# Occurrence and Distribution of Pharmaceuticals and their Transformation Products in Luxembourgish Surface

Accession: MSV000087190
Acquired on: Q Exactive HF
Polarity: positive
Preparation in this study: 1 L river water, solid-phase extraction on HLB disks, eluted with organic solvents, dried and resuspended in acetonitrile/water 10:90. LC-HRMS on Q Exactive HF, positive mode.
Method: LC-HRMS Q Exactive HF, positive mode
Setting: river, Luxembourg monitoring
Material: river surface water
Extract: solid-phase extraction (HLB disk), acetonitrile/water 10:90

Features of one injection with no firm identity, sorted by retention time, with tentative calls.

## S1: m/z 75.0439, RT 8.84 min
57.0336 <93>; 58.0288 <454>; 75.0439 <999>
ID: Ion C3H7O2+, likely [M+H]+ of C3H6O2; structure open.

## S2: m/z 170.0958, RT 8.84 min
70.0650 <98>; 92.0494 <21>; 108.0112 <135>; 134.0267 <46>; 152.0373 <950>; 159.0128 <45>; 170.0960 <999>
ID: Probably not a sample metabolite as such: calcium adduct ion, CaC6H16N3+. (p = 0.72)

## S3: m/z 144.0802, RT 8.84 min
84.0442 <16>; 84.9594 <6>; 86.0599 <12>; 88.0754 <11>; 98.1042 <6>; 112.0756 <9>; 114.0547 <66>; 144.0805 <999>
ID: No confident match or formula.
